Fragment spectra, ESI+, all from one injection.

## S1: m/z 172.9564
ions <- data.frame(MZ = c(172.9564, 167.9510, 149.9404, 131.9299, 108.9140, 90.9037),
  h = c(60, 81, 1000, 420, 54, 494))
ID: Likely inorganic or metal-containing ion. Confidence 0.80. Observed at 404 s.

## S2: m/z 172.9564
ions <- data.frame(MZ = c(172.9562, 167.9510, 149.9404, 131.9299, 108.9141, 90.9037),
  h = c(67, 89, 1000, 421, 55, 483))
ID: Likely inorganic or metal-containing ion. Confidence 0.80. Observed at 410 s.

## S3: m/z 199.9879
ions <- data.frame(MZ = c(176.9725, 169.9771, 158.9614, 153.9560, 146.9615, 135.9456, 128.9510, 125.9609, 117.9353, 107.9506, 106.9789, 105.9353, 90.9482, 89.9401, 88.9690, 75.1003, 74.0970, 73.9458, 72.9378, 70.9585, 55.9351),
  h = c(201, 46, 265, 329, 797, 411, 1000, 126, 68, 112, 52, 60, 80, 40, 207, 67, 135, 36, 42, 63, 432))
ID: Likely inorganic or metal-containing ion. Confidence 0.80. Observed at 410 s.

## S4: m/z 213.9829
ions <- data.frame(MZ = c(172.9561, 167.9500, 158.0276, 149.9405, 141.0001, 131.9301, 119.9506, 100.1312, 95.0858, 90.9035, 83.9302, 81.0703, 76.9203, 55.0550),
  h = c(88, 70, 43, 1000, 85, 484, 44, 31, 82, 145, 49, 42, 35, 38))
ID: Likely inorganic or metal-containing ion. Confidence 0.80. Observed at 411 s.

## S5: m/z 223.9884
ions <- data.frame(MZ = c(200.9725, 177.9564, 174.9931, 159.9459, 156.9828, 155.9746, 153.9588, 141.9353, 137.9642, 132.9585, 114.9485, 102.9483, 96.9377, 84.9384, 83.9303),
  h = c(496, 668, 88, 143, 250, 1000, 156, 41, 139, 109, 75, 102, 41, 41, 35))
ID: Likely inorganic or metal-containing ion. Confidence 0.80. Observed at 413 s.

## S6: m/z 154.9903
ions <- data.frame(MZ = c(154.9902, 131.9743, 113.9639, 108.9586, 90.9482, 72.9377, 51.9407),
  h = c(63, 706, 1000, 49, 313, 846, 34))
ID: Likely inorganic or metal-containing ion. Confidence 0.80. Observed at 413 s.

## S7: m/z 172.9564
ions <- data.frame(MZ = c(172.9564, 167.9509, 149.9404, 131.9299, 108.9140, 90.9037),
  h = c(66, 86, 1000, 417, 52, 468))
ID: Likely inorganic or metal-containing ion. Confidence 0.80. Observed at 415 s.

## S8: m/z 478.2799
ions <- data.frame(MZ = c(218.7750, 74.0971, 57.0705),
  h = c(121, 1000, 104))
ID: Formula candidates: C26H40NO7+ (score 0.54, explains 69%). Under C26H40NO7+: fragments: 74.0971 C4H12N+, 57.0705 C4H9+. Observed at 416 s.

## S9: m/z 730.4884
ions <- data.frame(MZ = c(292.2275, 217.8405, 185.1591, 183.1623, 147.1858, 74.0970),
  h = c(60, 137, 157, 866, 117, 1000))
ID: Small ions: 74.0970 C4H12N+. Formula candidates: C42H68NO9+ (score 0.44, explains 50%). Observed at 416 s.

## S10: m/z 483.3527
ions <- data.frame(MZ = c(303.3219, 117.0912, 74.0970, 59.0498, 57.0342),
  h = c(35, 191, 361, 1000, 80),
  ann = c(NA, "C6H13O2+", NA, "C3H7O+", "C3H5O+"))
ID: Likely PPG (8), CC(O)COC(C)COC(C)COC(C)COC(C)COC(C)COC(C)COC(C)CO or a close isomer (C24H50O9, [M+H]+). Confidence 0.78. Observed at 418 s.
Ranked candidates for C24H50O9 [M+H]+: PPG (8), CC(O)COC(C)COC(C)COC(C)COC(C)COC(C)COC(C)COC(C)CO (0.43); CC(O)COC(C)COC(C)COC(C)COCC(C)OCC(C)OCC(C)OCC(C)O (0.06); not listed (0.51)

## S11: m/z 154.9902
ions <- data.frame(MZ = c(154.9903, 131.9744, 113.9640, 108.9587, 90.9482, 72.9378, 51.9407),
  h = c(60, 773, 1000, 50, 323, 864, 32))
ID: Likely inorganic or metal-containing ion. Confidence 0.80. Observed at 419 s.

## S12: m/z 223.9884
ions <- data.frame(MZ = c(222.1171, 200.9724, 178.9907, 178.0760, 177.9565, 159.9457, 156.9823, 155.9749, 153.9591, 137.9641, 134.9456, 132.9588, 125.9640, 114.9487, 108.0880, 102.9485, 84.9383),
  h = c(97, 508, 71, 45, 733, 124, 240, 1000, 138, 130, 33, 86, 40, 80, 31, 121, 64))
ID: Likely inorganic or metal-containing ion. Confidence 0.80. Observed at 419 s.

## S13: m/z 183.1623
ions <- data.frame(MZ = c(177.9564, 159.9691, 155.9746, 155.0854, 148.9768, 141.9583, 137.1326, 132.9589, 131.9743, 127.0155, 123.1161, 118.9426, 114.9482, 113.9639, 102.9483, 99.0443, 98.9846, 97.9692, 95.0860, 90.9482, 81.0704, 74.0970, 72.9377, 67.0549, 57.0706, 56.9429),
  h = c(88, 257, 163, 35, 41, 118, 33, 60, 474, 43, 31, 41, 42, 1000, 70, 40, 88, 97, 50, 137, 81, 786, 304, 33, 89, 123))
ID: Small ions: 74.0970 C4H12N+. Observed at 419 s.

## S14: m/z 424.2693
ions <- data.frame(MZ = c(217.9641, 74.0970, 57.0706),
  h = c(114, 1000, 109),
  ann = c(NA, "C4H12N+", "C4H9+"))
ID: Best ion formula, uncertain: C23H38NO6+. This ion alone may not settle the call. Confidence 0.83. Observed at 420 s.

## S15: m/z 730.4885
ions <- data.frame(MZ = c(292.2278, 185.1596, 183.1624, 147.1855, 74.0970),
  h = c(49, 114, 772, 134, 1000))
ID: Formula candidates: C42H68NO9+ (score 0.63, explains 65%). Top candidate: [M+H]+ of C42H67NO9. Under C42H68NO9+: peaks explained: 292.2278 C18H30NO2+, 74.0970 C4H12N+. Observed at 422 s.

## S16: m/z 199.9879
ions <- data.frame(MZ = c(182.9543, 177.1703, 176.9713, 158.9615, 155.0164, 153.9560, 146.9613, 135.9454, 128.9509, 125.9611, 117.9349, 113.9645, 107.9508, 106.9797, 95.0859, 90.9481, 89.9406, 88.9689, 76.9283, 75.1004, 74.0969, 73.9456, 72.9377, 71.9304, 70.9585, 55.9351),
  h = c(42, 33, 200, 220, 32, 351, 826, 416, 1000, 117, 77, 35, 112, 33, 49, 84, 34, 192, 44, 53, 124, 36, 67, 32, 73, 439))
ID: Likely inorganic or metal-containing ion. Confidence 0.80. Observed at 424 s.

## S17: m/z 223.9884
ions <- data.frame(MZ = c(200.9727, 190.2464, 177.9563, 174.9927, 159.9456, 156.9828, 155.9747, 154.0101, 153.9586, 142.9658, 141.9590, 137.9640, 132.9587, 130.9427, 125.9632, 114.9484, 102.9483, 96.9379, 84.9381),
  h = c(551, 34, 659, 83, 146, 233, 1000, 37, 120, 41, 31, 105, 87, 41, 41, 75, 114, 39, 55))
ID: Likely inorganic or metal-containing ion. Confidence 0.80. Observed at 425 s.

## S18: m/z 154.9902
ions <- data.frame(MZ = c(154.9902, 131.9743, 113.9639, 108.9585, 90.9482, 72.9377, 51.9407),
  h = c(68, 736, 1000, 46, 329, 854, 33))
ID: Likely inorganic or metal-containing ion. Confidence 0.80. Observed at 425 s.

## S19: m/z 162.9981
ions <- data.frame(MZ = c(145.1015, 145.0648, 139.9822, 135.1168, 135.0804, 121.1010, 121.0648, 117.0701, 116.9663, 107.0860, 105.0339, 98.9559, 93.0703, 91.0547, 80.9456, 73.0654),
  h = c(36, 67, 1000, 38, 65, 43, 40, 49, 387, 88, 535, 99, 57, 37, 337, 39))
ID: Likely inorganic or metal-containing ion. A better scan would help confirm this. Confidence 0.78. Observed at 426 s.

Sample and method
Source given for the study: environmental samples
MS platform: Q Exactive
Preparation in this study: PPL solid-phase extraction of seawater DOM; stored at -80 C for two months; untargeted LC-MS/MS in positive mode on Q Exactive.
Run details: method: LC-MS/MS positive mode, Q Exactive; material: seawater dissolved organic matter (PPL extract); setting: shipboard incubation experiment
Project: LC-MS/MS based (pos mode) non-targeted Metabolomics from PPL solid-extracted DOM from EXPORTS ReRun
Tags: dom, EXPORTS, Marine Metabolomics
